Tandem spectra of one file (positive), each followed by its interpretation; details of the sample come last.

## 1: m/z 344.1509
strong (>30%): 298.1086 [C17H16NO4+ (loss of C2H6O)]
medium (5-30%): 268.1004 212.1069 [C14H14NO+] 299.1172 [C17H17NO4+•] 211.1016 316.1196 [C17H18NO5+ (loss of C2H4)] 184.0765 [C12H10NO+] 184.1135 [C13H14N+] 182.0960 [C13H12N+]
weak (<5%): 269.1011 183.1005 [C10H15O3+] 181.0790 197.1146 300.1255 196.1133 227.0926 342.1295 209.0858
What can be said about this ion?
Ion C19H22NO5+, likely [M+H]+ of C19H21NO5; structure open. Retention time: 4.0 min.

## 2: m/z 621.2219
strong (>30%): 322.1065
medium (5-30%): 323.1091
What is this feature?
Best ion formula, uncertain: C34H34N2NaO8+. Retention time: 4.0 min.

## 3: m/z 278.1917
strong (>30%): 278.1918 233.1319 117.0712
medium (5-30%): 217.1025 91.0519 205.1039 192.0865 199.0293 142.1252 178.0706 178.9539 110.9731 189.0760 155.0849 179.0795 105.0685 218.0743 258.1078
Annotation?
Composition C20H24N+; not identified further. Some main peaks are unassigned, so the spectrum may be mixed. Retention time: 4.0 min.

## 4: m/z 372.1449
strong (>30%): 340.1191 [C19H18NO5+ (loss of CH4O)] 182.0604 [C12H8NO+]
medium (5-30%): 341.1311 210.0540 [C13H8NO2+] 282.0746 [C16H12NO4+ (loss of C4H10O2)] 283.0792 208.0430 180.0487 153.1354 180.9547 284.0804 194.9800 254.0487 370.2287 235.0933 154.0678 263.9630 190.0638
Which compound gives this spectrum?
Best ion formula, uncertain: C20H22NO6+. Retention time: 4.1 min.

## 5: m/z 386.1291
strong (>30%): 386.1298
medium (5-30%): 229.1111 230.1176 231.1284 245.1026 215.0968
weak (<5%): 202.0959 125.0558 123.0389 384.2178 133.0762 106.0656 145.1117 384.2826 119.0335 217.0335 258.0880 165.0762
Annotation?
Ion C18H20N5O3S+, likely [M+H]+ of C18H19N5O3S; structure open. Retention time: 4.2 min.

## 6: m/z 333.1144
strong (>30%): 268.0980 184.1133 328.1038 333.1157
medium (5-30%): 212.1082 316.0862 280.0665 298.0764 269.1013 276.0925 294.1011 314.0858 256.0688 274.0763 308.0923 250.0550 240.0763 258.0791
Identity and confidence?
Reads as metal adduct ion. Retention time: 4.4 min.

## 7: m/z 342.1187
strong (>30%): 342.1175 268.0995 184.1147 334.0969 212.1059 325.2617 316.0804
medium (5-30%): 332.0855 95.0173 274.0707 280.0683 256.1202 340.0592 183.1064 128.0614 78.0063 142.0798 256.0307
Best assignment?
Unknown. Retention time: 4.4 min.

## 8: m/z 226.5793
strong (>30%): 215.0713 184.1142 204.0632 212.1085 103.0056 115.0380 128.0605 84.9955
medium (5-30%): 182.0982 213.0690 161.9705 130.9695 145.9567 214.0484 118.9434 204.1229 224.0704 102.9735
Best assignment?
No annotation. Retention time: 4.4 min.

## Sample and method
Instrument: maXis
Run type: pooled QC
Data set: CMI - UVA Fecal Metabolomics 10.11.2018
